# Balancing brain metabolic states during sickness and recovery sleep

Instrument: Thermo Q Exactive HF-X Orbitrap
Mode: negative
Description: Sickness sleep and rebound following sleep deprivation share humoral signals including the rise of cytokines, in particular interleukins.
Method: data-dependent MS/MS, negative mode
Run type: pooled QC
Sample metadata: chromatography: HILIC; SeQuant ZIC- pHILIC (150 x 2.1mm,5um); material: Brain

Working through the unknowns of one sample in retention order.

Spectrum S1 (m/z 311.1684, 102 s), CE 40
> 30 %: 183.012 [C8H7O3S-], 311.168 [C17H27O3S- (precursor)] | 10–30 %: 89.043 [C4H9S-] | ≤ 10 %: 78.959, 79.957, 149.009, 170.004, 184.020, 197.028 [C9H9O3S-], 221.050, 223.028, 279.035
Assignment: [M-H]- of C17H28O3S; a weak lead is 4-undecylbenzenesulfonic acid, CCCCCCCCCCCc1ccc(S(=O)(=O)O)cc1 or something close to it. The spectrum may be mixed.
Candidates for C17H28O3S [M-H]-, with the chance of each: 4-undecylbenzenesulfonic acid, CCCCCCCCCCCc1ccc(S(=O)(=O)O)cc1 (56%); 4-undecan-3-ylbenzenesulfonic acid, CCCCCCCCC(CC)c1ccc(S(=O)(=O)O)cc1 (6%); C11-LAS, CCCCCCC(CCCC)c1ccc(S(=O)(=O)O)cc1 (5%); other (33%)

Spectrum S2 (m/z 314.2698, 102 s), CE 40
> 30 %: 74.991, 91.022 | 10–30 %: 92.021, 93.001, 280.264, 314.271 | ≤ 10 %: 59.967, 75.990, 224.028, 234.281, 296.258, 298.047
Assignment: Ion formula probably C18H36NO3-. A better scan would help confirm this. Much of the strong signal is not assigned to this ion. The spectrum may be mixed.

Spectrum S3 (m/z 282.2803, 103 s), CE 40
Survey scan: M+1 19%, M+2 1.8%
> 30 %: 282.280 [C18H36NO- (precursor)] | ≤ 10 %: 58.029 [C2H4NO-], 229.889, 229.912
Assignment: C18H36NO-; most likely C18H37NO as [M-H]-. No structure assigned.

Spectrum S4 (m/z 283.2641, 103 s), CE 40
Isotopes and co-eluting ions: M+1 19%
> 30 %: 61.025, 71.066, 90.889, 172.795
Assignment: Ion formula C18H35O2-; adduct and structure open. Much of the strong signal is not assigned to this ion.

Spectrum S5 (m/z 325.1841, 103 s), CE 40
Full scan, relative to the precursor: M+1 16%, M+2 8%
> 30 %: 183.012 [C8H7O3S-], 325.184 [C18H29O3S- (precursor)] | ≤ 10 %: 59.013 [C2H3O2-], 170.004, 184.020, 197.028 [C9H9O3S-], 228.997
Assignment: [M-H]- of C18H30O3S; a weak lead is 4-dodecan-6-ylbenzenesulfonic acid, CCCCCCC(CCCCC)c1ccc(S(=O)(=O)O)cc1 or something close to it. Likely class: Benzene and substituted derivatives.
Candidates for C18H30O3S [M-H]-, with the chance of each: 4-dodecan-3-ylbenzenesulfonic acid, CCCCCCCCCC(CC)c1ccc(S(=O)(=O)O)cc1 (30%); 4-dodecan-2-ylbenzenesulfonic acid, CCCCCCCCCCC(C)c1ccc(S(=O)(=O)O)cc1 (9%); 4-dodecan-6-ylbenzenesulfonic acid, CCCCCCC(CCCCC)c1ccc(S(=O)(=O)O)cc1 (3%); 4-(4,6,8-trimethylnonan-3-yl)benzenesulfonic acid, CCC(c1ccc(S(=O)(=O)O)cc1)C(C)CC(C)CC(C)C (3%); other (55%)

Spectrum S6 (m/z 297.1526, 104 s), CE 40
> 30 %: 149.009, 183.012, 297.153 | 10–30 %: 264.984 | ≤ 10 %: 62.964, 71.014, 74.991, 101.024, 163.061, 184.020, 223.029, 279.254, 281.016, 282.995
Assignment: C16H25O3S-; most likely C16H26O3S as [M-H]-. No structure assigned. The spectrum may be mixed.

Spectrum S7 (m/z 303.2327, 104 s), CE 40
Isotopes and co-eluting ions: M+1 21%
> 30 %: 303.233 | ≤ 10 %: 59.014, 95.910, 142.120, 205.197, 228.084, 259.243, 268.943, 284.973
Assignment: Probably FA 20:4, C20H32O2, as [M-H]-.

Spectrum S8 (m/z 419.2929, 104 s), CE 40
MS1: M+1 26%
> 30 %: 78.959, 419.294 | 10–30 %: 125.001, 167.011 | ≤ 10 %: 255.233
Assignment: Candidate ion formulas, none certain: C22H44O5P-, score 0.71. Top candidate: [M-H]- of C22H45O5P. Under C22H44O5P-: main product ions: 255.233 C16H31O2-, 167.011 C4H8O5P-, 125.001 C2H6O4P-, 78.959 O3P-.

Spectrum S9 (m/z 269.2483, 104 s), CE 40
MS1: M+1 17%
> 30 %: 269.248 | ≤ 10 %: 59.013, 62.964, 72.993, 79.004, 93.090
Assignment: Ion formula probably C17H33O2-.

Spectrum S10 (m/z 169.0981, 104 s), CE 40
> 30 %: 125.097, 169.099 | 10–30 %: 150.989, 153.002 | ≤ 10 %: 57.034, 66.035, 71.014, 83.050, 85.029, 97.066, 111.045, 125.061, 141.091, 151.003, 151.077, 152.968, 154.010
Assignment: Ion formula probably C8H13N2O2-.

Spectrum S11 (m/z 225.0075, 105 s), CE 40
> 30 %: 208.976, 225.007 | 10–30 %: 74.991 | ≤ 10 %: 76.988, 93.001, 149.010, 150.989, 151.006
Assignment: Candidate ion formulas, none certain: C6H9O7S-, score 0.83. Top candidate: [M-H]- of C6H10O7S. Under C6H9O7S-: peaks explained: 208.976 C5H5O7S-, 150.989 C3H3O7-, 93.001 C2H5O2S-, 74.991 C2H3OS-.

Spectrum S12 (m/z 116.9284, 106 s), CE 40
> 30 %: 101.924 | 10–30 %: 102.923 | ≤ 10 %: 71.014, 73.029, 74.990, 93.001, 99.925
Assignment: Likely inorganic or metal-containing ion.

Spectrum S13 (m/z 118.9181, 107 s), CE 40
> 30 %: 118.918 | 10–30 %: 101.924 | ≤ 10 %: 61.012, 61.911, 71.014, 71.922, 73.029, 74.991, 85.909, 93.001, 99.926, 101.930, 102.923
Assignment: Likely inorganic or metal-containing ion. The spectrum may be mixed.

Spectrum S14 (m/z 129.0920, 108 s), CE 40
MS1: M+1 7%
> 30 %: 129.092 [C7H13O2- (precursor)] | ≤ 10 %: 59.014 [C2H3O2- (loss of C5H10)], 75.903, 85.030 [C4H5O2- (loss of C3H8)]
Assignment: C7H13O2-; most likely C7H14O2 as [M-H]-. No structure assigned.

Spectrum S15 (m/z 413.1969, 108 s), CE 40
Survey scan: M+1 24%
> 30 %: 59.014 [C2H3O2-], 85.029 [C4H5O2-], 97.029 [C5H5O2-], 133.066 [C9H9O-], 231.909 | 10–30 %: 62.964, 63.061, 71.976, 166.129, 203.113, 304.271
Assignment: Ion formula probably C24H29O6-. A better scan would help confirm this.
Candidates for C24H30O6 [M-H]-, with the chance of each: Dimethyldibenzylidene sorbitol, Cc1ccc(C2OC3COC(c4ccc(C)c(C)c4)OC3C(C(O)CO)O2)cc1C (31%); other (69%)

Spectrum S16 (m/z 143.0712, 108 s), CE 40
> 30 %: 99.082 [C6H11O- (loss of CO2)], 99.926, 143.072 [C7H11O3- (precursor)] | 10–30 %: 59.013 [C2H3O2- (loss of C5H8O)], 64.047, 71.050 [C4H7O- (loss of C3H4O2)], 97.066 [C6H9O- (loss of CH2O2)], 125.060 [C7H9O2- (loss of H2O)]
Assignment: Ion formula C7H11O3-; adduct and structure open. A better scan would help confirm this. The spectrum may be mixed.

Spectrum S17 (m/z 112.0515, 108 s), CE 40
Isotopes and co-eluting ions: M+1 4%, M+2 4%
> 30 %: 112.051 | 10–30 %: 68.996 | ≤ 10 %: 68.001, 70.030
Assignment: Ion formula C4H6N3O-; adduct and structure open.

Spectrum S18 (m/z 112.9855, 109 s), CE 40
> 30 %: 68.996 [CF3- (loss of CO2)] | ≤ 10 %: 85.029, 112.985 [C2F3O2- (precursor)]
Assignment: [M-H]- of C2HF3O2; a weak lead is Trifluoroacetic acid, O=C(O)C(F)(F)F or something close to it. Likely class: Carboxylic acids and derivatives.
Candidates for C2HF3O2 [M-H]-, with the chance of each: Trifluoroacetic acid, O=C(O)C(F)(F)F (49%); other (51%)

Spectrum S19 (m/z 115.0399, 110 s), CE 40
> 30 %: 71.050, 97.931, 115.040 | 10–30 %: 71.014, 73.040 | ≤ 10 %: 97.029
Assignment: C5H7O3-; most likely C5H8O3 as [M-H]-. No structure assigned. The spectrum may be mixed.

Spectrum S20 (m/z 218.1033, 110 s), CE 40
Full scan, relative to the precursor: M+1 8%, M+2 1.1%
> 30 %: 88.040 [C3H6NO2-], 89.044, 147.085 | 10–30 %: 71.014 [C3H3O2-], 71.050 [C4H7O-], 72.053, 83.050 [C5H7O-], 89.038, 133.066, 146.082 [C6H12NO3- (loss of C3H4O2)] | ≤ 10 %: 93.035 [C6H5O-], 99.044 [C5H7O2-], 101.060 [C5H9O2-], 145.050 [C6H9O4- (loss of C3H7NO)], 163.111, 201.060, 201.850, 203.144
Assignment: [M-H]- of C9H17NO5; a weak lead is pantothenic acid, CC(C)(CO)C(O)C(=O)NCCC(=O)O or something close to it.
Candidates for C9H17NO5 [M-H]-, with the chance of each: pantothenic acid, CC(C)(CO)C(O)C(=O)NCCC(=O)O (21%); other (79%)

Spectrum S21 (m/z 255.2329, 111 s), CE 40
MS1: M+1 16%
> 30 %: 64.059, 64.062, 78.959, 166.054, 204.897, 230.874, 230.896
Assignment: Ion formula probably C16H31O2-. Much of the strong signal is not assigned to this ion.

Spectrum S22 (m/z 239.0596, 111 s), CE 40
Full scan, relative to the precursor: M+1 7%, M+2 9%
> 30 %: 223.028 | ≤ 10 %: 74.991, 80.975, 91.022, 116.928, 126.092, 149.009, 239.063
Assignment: Candidate ion formulas, none certain: C8H15O6S-, score 0.74. Top candidate: [M-H]- of C8H16O6S. Under C8H15O6S-: assigned ions: 223.028 C7H11O6S-, 149.009 C4H5O6-, 91.022 C3H7OS-, 74.991 C2H3OS-.
